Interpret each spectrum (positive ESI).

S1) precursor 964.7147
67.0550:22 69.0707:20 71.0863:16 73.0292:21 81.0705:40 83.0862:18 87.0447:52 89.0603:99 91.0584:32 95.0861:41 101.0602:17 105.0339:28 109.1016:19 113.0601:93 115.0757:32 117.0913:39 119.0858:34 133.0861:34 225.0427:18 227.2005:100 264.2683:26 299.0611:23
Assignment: Ion formula probably C48H102NO17+. This spectrum alone may not be enough to confirm it. Observed at 2907 s.
Assigned peaks: m/z 264.2683 C18H34N+; m/z 227.2005 C14H27O2+; m/z 119.0858 C9H11+; m/z 117.0913 C6H13O2+; m/z 115.0757 C6H11O2+; m/z 113.0601 C6H9O2+; m/z 109.1016 C8H13+; m/z 105.0339 C7H5O+; m/z 101.0602 C5H9O2+; m/z 95.0861 C7H11+; m/z 89.0603 C4H9O2+; m/z 87.0447 C4H7O2+; m/z 83.0862 C6H11+; m/z 81.0705 C6H9+; m/z 73.0292 C3H5O2+; m/z 71.0863 C5H11+; m/z 69.0707 C5H9+; m/z 67.0550 C5H7+

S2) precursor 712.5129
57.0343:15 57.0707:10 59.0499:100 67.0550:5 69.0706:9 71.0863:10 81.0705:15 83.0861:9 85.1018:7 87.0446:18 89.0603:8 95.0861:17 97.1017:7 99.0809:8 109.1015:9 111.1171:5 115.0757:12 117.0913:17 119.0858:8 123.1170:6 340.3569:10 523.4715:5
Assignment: Ranked ion formulas (unconfirmed): C43H70NO7+ 0.13. Small ions: 111.1171 C8H15+, 97.1017 C7H13+, 89.0603 C4H9O2+, 87.0446 C4H7O2+, 85.1018 C6H13+, 83.0861 C6H11+, 81.0705 C6H9+, 71.0863 C5H11+, 69.0706 C5H9+, 59.0499 C3H7O+, 57.0707 C4H9+, 57.0343 C3H5O+. Observed at 2907 s.

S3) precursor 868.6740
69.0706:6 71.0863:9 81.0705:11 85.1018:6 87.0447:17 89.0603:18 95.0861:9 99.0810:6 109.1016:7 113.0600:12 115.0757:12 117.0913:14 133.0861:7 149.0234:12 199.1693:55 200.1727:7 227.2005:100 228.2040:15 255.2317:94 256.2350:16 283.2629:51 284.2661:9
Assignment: Small ions: 89.0603 C4H9O2+, 87.0447 C4H7O2+, 85.1018 C6H13+, 81.0705 C6H9+, 71.0863 C5H11+, 69.0706 C5H9+. Often a marker: 89.0603 (polyethylene glycol unit); isomers are possible. Observed at 2908 s.

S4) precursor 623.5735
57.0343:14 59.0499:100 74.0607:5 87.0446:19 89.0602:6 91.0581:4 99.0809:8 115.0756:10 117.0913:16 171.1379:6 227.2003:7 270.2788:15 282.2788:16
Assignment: Ranked ion formulas (unconfirmed): C38H75N2O4+ 0.75. Top candidate: [M+H]+ of C38H74N2O4. Assuming C38H75N2O4+: peaks explained: 282.2788 C18H36NO+, 270.2788 C17H36NO+, 227.2003 C14H27O2+, 171.1379 C10H19O2+, 117.0913 C6H13O2+, 115.0756 C6H11O2+, 99.0809 C6H11O+, 87.0446 C4H7O2+, 74.0607 C3H8NO+, 59.0499 C3H7O+, 57.0343 C3H5O+. Observed at 2909 s.

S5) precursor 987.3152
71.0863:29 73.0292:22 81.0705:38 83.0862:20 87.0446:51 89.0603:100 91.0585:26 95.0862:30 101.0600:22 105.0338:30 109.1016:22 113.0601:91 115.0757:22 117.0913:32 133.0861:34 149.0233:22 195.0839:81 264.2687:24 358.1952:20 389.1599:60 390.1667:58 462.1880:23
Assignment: Small ions: 89.0603 C4H9O2+, 87.0446 C4H7O2+, 83.0862 C6H11+, 81.0705 C6H9+, 73.0292 C3H5O2+, 71.0863 C5H11+. Often a marker: 89.0603 (polyethylene glycol unit); isomers are possible. Observed at 2911 s.

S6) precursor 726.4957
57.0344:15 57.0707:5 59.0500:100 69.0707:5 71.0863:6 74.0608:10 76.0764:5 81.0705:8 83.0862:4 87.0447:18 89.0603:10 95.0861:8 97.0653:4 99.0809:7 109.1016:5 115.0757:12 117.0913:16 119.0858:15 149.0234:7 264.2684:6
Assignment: Small ions: 89.0603 C4H9O2+, 87.0447 C4H7O2+, 81.0705 C6H9+, 76.0764 C3H10NO+, 74.0608 C3H8NO+, 71.0863 C5H11+, 59.0500 C3H7O+, 57.0707 C4H9+, 57.0344 C3H5O+. Observed at 2912 s.

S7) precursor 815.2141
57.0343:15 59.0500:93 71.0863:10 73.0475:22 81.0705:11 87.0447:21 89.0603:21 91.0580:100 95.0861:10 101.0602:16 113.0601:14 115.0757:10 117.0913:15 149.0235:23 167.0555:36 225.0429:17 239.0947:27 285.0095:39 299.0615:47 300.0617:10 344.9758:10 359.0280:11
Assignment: Small ions: 89.0603 C4H9O2+, 87.0447 C4H7O2+, 81.0705 C6H9+, 71.0863 C5H11+, 59.0500 C3H7O+, 57.0343 C3H5O+. Often a marker: 89.0603 (polyethylene glycol unit); isomers are possible. Observed at 2914 s.

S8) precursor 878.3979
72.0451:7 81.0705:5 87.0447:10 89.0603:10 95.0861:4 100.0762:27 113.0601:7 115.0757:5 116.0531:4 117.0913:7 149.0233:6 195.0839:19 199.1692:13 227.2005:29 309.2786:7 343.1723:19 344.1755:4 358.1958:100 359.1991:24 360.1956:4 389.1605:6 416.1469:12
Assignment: Small ions: 89.0603 C4H9O2+, 87.0447 C4H7O2+, 72.0451 C3H6NO+. Observed at 2915 s.

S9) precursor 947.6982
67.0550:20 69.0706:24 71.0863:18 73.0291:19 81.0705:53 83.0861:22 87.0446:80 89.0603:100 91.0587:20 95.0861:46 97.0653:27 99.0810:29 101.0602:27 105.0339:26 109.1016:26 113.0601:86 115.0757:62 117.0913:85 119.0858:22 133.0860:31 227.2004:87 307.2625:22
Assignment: Small ions: 89.0603 C4H9O2+, 87.0446 C4H7O2+, 83.0861 C6H11+, 81.0705 C6H9+, 73.0291 C3H5O2+, 71.0863 C5H11+, 69.0706 C5H9+, 67.0550 C5H7+. Often a marker: 89.0603 (polyethylene glycol unit); isomers are possible. Observed at 2916 s.

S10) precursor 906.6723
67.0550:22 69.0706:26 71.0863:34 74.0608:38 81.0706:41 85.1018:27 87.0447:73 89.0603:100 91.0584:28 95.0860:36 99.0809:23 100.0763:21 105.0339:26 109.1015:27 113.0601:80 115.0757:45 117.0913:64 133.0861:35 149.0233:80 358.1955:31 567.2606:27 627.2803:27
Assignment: Small ions: 89.0603 C4H9O2+, 87.0447 C4H7O2+, 85.1018 C6H13+, 81.0706 C6H9+, 74.0608 C3H8NO+, 71.0863 C5H11+, 69.0706 C5H9+, 67.0550 C5H7+. Often a marker: 89.0603 (polyethylene glycol unit); isomers are possible. Observed at 2917 s.

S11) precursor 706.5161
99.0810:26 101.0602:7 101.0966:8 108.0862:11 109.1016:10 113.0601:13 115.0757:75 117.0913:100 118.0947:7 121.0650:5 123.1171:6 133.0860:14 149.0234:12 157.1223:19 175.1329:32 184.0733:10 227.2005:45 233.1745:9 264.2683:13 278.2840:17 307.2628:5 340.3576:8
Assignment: Ranked ion formulas (unconfirmed): C41H73NO6P+ 0.12. Observed at 2917 s.

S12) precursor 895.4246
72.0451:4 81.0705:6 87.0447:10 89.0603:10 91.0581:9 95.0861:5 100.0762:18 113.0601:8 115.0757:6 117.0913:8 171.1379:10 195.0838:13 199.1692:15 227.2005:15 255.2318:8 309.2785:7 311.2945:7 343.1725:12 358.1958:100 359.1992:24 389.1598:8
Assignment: Small ions: 89.0603 C4H9O2+, 87.0447 C4H7O2+, 81.0705 C6H9+. Observed at 2919 s.

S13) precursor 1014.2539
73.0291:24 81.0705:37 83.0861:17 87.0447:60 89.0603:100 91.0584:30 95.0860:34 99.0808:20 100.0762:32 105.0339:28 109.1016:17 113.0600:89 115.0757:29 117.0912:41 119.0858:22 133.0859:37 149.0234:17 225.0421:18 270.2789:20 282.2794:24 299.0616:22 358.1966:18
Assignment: Small ions: 89.0603 C4H9O2+, 87.0447 C4H7O2+, 83.0861 C6H11+, 81.0705 C6H9+, 73.0291 C3H5O2+. Often a marker: 89.0603 (polyethylene glycol unit); isomers are possible. Observed at 2920 s.

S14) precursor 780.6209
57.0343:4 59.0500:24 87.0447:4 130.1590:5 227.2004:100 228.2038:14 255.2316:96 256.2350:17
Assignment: C42H86NO11+; most likely C42H82O11 as [M+NH4]+. No structure assigned. This scan alone may not settle the call. Observed at 2922 s.
Chance of each structure for C42H82O11 [M+NH4]+: CCCCCCCCCCCCCC(=O)OCCOCCOCCOCCOCCOCCOCCOCCOC(=O)CCCCCCCCCCC (in silico), p=0.15; something else, p=0.85
Assigned peaks: m/z 255.2316 C16H31O2+; m/z 227.2004 C14H27O2+; m/z 87.0447 C4H7O2+; m/z 59.0500 C3H7O+; m/z 57.0343 C3H5O+

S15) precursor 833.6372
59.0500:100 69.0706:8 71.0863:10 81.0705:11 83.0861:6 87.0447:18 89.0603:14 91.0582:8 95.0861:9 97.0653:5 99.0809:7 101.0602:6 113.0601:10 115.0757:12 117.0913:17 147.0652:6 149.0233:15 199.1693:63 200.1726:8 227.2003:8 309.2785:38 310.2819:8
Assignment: Small ions: 89.0603 C4H9O2+, 87.0447 C4H7O2+, 83.0861 C6H11+, 81.0705 C6H9+, 71.0863 C5H11+, 69.0706 C5H9+, 59.0500 C3H7O+. Observed at 2923 s.

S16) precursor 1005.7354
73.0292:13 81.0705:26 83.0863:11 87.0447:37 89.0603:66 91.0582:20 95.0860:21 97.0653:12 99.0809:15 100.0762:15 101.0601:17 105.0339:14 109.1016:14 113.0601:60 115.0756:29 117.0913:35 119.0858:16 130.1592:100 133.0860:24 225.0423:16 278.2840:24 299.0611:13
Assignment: Small ions: 130.1592 C8H20N+, 89.0603 C4H9O2+, 87.0447 C4H7O2+, 83.0863 C6H11+, 81.0705 C6H9+, 73.0292 C3H5O2+. Often a marker: 89.0603 (polyethylene glycol unit); isomers are possible. Observed at 2925 s.

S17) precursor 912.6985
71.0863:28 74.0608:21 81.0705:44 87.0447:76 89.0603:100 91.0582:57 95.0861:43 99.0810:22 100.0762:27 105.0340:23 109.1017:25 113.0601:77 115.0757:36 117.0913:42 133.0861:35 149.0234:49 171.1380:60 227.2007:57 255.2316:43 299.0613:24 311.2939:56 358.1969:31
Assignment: Small ions: 89.0603 C4H9O2+, 87.0447 C4H7O2+, 81.0705 C6H9+, 74.0608 C3H8NO+, 71.0863 C5H11+. Often a marker: 89.0603 (polyethylene glycol unit); isomers are possible. Observed at 2926 s.

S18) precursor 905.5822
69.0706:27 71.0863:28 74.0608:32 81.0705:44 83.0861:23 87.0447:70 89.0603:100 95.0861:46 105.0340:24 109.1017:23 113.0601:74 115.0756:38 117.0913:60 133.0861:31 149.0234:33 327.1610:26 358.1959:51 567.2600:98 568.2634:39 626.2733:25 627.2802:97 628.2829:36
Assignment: Small ions: 89.0603 C4H9O2+, 87.0447 C4H7O2+, 83.0861 C6H11+, 81.0705 C6H9+, 74.0608 C3H8NO+, 71.0863 C5H11+, 69.0706 C5H9+. Often a marker: 89.0603 (polyethylene glycol unit); isomers are possible. Observed at 2927 s.

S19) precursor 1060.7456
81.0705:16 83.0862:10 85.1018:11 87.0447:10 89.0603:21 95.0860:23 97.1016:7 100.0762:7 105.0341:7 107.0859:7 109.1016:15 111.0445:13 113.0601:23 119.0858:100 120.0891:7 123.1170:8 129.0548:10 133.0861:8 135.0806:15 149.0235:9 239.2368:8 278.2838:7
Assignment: Small ions: 97.1016 C7H13+, 89.0603 C4H9O2+, 87.0447 C4H7O2+, 85.1018 C6H13+, 83.0862 C6H11+, 81.0705 C6H9+. Often a marker: 89.0603 (polyethylene glycol unit); isomers are possible. Observed at 2929 s.

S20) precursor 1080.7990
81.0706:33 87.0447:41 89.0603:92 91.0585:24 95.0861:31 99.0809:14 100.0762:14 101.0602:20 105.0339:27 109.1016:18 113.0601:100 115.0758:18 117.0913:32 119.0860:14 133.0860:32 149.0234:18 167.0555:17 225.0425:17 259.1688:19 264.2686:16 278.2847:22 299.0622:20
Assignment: Small ions: 89.0603 C4H9O2+, 87.0447 C4H7O2+, 81.0706 C6H9+. Often a marker: 89.0603 (polyethylene glycol unit); isomers are possible. Observed at 2931 s.

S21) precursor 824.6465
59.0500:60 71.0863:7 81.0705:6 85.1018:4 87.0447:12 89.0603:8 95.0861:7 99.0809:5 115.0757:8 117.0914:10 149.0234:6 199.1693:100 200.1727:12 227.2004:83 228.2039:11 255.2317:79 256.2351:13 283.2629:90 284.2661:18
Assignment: C44H90NO12+; most likely C44H86O12 as [M+NH4]+. No structure assigned. Class: Glycerolipids. This scan alone may not settle the call. Observed at 2931 s.
Chance of each structure for C44H86O12 [M+NH4]+: CCCCCCCCCCCCCC(=O)OCCOCCOCCOCCOCCOCCOCCOCCOCCOC(=O)CCCCCCCCCCC (in silico), p=0.17; something else, p=0.83
Assigned peaks: m/z 283.2629 C18H35O2+; m/z 255.2317 C16H31O2+; m/z 227.2004 C14H27O2+; m/z 199.1693 C12H23O2+; m/z 117.0914 C6H13O2+; m/z 115.0757 C6H11O2+; m/z 99.0809 C6H11O+; m/z 95.0861 C7H11+; m/z 87.0447 C4H7O2+; m/z 85.1018 C6H13+; m/z 81.0705 C6H9+; m/z 71.0863 C5H11+; m/z 59.0500 C3H7O+

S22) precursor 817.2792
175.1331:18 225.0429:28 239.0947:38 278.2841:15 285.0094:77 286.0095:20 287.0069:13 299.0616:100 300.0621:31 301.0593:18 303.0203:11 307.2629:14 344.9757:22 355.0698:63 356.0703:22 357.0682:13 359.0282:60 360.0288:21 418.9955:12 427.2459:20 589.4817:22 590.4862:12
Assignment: Likely siloxane background ion. Observed at 2932 s.

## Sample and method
Species: Theonella swinhoei
MS platform: Q Exactive
Run details: strain: yellow chemotype
Data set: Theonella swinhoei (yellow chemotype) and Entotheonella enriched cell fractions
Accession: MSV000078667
